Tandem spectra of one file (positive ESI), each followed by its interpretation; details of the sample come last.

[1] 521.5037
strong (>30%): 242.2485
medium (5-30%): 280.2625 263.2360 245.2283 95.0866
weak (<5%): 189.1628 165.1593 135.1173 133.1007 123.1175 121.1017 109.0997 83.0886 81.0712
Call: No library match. Formula candidates: C33H65N2O2+ 0.68. Assuming C33H65N2O2+: assigned ions: 280.2625 C18H34NO+, 263.2360 C18H31O+, 245.2283 C18H29+, 242.2485 C15H32NO+, 95.0866 C7H11+. Retention time: 8.4 min.

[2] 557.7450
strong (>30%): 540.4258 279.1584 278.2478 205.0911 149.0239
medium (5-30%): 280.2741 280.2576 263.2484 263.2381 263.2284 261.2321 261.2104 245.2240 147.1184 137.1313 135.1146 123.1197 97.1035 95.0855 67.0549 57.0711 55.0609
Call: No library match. Formula: undetermined. Small ions: 95.0855 C7H11+, 67.0549 C5H7+. Retention time: 8.4 min.

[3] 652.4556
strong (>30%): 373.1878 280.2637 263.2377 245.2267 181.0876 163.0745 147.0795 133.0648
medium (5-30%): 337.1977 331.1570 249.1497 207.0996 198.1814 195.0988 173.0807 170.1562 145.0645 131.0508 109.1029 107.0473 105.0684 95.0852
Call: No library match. Formula: undetermined. Small ions: 95.0852 C7H11+. Retention time: 8.4 min.

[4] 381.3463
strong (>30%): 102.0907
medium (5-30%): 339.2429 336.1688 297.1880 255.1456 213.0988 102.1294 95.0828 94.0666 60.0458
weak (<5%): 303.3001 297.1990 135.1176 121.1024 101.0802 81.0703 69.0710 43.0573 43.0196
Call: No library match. Formula candidates: C23H45N2O2+ 0.11. Retention time: 8.4 min.

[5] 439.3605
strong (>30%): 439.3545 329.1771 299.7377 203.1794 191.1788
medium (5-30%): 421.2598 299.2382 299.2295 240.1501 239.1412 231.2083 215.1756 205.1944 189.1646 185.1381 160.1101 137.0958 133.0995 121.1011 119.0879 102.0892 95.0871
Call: The ion is C30H47O2+. A better scan would help confirm this. Retention time: 8.4 min.

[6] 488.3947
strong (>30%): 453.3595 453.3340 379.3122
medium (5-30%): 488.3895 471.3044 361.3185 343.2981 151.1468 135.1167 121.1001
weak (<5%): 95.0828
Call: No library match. Formula: undetermined. Losses from the precursor: H2O + NH3 to 453.3595. Small ions: 135.1167 C10H15+. Retention time: 8.4 min.

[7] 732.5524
strong (>30%): 280.2629 [C18H34NO+] 263.2383 [C18H31O+]
medium (5-30%): 732.5536 [precursor] 453.3464 453.2997 [C22H46O7P+] 453.2760 435.3497 [C27H47O4+] 435.3120 417.3311 407.2916 [C21H44O5P+] 245.2249 [C18H29+] 189.1649 [C14H21+] 149.1318 [C11H17+] 111.0801 [C7H11O+] 95.0862 [C7H11+]
weak (<5%): 715.4730 679.4240 453.3218 389.2828 191.1828 135.1180 [C10H15+] 123.1149
Call: Best ion formula, uncertain: C40H79NO8P+. A better scan would help confirm this. (p = 0.81). Retention time: 8.4 min.

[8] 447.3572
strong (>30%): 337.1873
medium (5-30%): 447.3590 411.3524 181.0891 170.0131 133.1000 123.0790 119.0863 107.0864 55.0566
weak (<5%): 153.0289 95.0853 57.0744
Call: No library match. Formula: undetermined. Small ions: 119.0863 C9H11+, 107.0864 C8H11+. Retention time: 8.5 min.

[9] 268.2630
strong (>30%): 268.2634 [precursor] 233.2244 135.1168 [C10H15+] 107.0855 [C8H11+] 100.0756 [C5H10NO+] 97.1018 [C7H13+] 95.0867 [C7H11+] 93.0705 [C7H9+] 83.0864 [C6H11+] 81.0707 [C6H9+] 69.0714 67.0556 57.0721 55.0567
medium (5-30%): 251.2354 149.1312 121.1007 [C9H13+] 111.0805 [C7H11O+] 109.1005 [C8H13+] 97.0645 [C6H9O+] 79.0552 [C6H7+] 43.0576
Call: The ion is C17H34NO+. Class: Fatty Acyls. (p = 1.00). Retention time: 8.5 min.

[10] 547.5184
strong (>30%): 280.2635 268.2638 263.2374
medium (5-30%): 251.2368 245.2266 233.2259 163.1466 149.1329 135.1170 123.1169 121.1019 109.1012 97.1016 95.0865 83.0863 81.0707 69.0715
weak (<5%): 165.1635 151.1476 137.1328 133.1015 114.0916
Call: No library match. Formula candidates: C35H67N2O2+ 0.52. Assuming C35H67N2O2+: assigned ions: 280.2635 C18H34NO+, 268.2638 C17H34NO+, 263.2374 C18H31O+, 251.2368 C17H31O+, 245.2266 C18H29+, 233.2259 C17H29+, 165.1635 C12H21+, 151.1476 C11H19+, 149.1329 C11H17+, 137.1328 C10H17+, 135.1170 C10H15+, 123.1169 C9H15+, 121.1019 C9H13+, 114.0916 C6H12NO+, 109.1012 C8H13+, 97.1016 C7H13+, 95.0865 C7H11+, 83.0863 C6H11+, 81.0707 C6H9+. Retention time: 8.5 min.

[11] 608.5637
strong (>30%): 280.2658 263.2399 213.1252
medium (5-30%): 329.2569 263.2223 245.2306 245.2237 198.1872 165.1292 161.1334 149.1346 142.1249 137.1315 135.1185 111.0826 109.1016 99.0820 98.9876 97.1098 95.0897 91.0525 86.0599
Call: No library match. Formula: undetermined. Small ions: 161.1334 C12H17+, 109.1016 C8H13+, 86.0599 C4H8NO+. Retention time: 8.5 min.

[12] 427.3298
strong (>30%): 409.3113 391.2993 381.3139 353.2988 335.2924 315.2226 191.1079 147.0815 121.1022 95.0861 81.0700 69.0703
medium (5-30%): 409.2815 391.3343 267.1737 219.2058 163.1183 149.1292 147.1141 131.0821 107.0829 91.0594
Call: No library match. Formula: undetermined. Small ions: 121.1022 C9H13+, 95.0861 C7H11+, 81.0700 C6H9+, 69.0703 C5H9+. Retention time: 8.5 min.

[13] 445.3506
strong (>30%): 427.3393 [C25H47O5+ (H2O lost)] 409.3288 [C25H45O4+ (2 H2O lost)] 353.3037 [C22H41O3+ (C3H8O3 lost)]
medium (5-30%): 409.3554 409.2987 392.3688 307.2954 149.1331 [C11H17+] 139.1074 121.1011 [C9H13+] 107.0856 [C8H11+] 97.1024 97.0701 95.0843 85.1033 83.0845 81.0693 [C6H9+] 71.0861 [C5H11+] 69.0712 67.0576
weak (<5%): 111.1130 109.1003 [C8H13+]
Call: Tentatively the lipid MG 22:1;O2 (C25H48O6, [M+H]+). (p = 0.58). Retention time: 8.5 min.

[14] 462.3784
strong (>30%): 427.3405 [C25H47O5+ (H2O + NH3 lost)] 409.3308 [C25H45O4+ (2 H2O + NH3 lost)]
medium (5-30%): 371.3197 353.3074 [C22H41O3+] 335.2951 [C22H39O2+] 317.2848 [C22H37O+] 307.3047 121.1018 [C9H13+]
weak (<5%): 426.3568 289.2882 223.2028 205.2001 149.1322 [C11H17+] 135.1196 111.1182 109.1026 107.0845 97.1015 95.0863 [C7H11+] 93.0699 81.0721 71.0896
Call: Probably MG 22:1;O2, C25H48O6, as [M+NH4]+. (p = 0.74). Retention time: 8.5 min.

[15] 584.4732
strong (>30%): 584.4762 [precursor] 371.2277 [C16H35O9+] 303.2450 133.0853 [C6H13O3+] 89.0602 [C4H9O2+]
medium (5-30%): 567.4188 305.2573 304.2500 [C16H34NO4+] 302.2447 221.1391 [C10H21O5+] 177.1116 [C8H17O4+] 45.0357
weak (<5%): 548.4891 304.2787 302.2593 283.1707 279.2418 263.2381 259.2055 [C18H27O+] 181.0862 [C10H13O3+] 163.0700 80.0498
Call: Best ion formula, uncertain: C30H66NO9+. (p = 0.83). Retention time: 8.5 min.

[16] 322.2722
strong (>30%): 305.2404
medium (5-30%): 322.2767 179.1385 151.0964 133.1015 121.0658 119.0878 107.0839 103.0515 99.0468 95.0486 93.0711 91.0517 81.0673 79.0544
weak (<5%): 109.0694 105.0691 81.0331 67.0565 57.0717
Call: Best ion formula, uncertain: C20H36NO2+. A better scan would help confirm this. Some main peaks are unassigned, so the spectrum may be mixed. Retention time: 8.5 min.

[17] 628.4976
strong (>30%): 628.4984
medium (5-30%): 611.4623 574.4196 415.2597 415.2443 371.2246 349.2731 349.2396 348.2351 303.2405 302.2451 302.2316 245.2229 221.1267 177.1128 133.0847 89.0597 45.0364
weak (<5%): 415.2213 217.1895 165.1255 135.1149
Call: Best ion formula, uncertain: C32H70NO10+. A better scan would help confirm this. Retention time: 8.5 min.

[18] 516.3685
strong (>30%): 516.3683 [precursor] 499.3454 [C31H47O5+ (NH3 lost)] 453.3353 [C30H45O3+ (CH5NO2 lost)] 421.3187 [C25H43NO4+•] 393.3190
medium (5-30%): 481.3518 481.3257 463.3194 [C31H43O3+ (2 H2O + NH3 lost)] 435.3336 [C26H45NO4+•] 407.3527 [C26H47O3+] 393.3061 375.2979 275.2025 [C18H27O2+] 255.2060 245.1844 215.1792 [C16H23+] 201.1608 187.1481 [C14H19+] 177.1629 [C13H21+] 175.1485 [C13H19+] 163.1476 [C12H19+] 145.1008 [C11H13+]
Call: Best ion formula, uncertain: C31H50NO5+. (p = 0.84). Retention time: 8.5 min.

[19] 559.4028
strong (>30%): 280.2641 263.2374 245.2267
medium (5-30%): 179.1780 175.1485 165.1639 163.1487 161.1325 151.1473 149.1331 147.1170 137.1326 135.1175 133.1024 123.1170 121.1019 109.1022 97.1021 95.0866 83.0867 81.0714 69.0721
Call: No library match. Formula: undetermined. Small ions: 165.1639 C12H21+, 163.1487 C12H19+, 161.1325 C12H17+, 149.1331 C11H17+, 147.1170 C11H15+, 137.1326 C10H17+, 135.1175 C10H15+, 133.1024 C10H13+, 123.1170 C9H15+, 121.1019 C9H13+, 109.1022 C8H13+, 97.1021 C7H13+, 95.0866 C7H11+, 83.0867 C6H11+. Retention time: 8.5 min.

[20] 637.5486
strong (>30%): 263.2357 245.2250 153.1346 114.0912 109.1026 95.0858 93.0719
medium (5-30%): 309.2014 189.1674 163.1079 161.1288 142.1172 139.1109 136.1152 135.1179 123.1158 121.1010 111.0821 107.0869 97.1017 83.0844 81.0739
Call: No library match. Formula: undetermined. Small ions: 135.1179 C10H15+, 121.1010 C9H13+, 97.1017 C7H13+, 95.0858 C7H11+. Retention time: 8.5 min.

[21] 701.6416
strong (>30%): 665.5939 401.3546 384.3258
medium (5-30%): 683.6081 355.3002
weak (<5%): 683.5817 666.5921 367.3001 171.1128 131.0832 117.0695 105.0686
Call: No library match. Formula candidates: C41H85N2O6+ 0.26. Retention time: 8.5 min.

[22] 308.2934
strong (>30%): 291.2670 [C20H35O+ (NH3 lost)] 175.1487 135.1180 [C10H15+] 109.1024 97.1030 97.0667 95.0855 [C7H11+] 83.0850 [C6H11+] 81.0707 [C6H9+] 79.0557 71.0849 [C5H11+] 69.0739 55.0577
medium (5-30%): 179.1444 [C12H19O+] 147.1126 137.1290 123.1173 [C9H15+] 121.1006 [C9H13+] 119.0849 [C9H11+] 91.0532 67.0544 [C5H7+] 57.0717
Call: Best ion formula, uncertain: C20H38NO+. The call may need more than this one scan. (p = 0.71). Retention time: 8.6 min.

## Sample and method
Source given for the study: unidentified soil organisms
Acquired on: TripleTOF 5600
Material: soil
Method: positive mode, TripleTOF 5600
Dataset: Nitrogen deposition soil samples
Tags: untargeted soil metabolomics
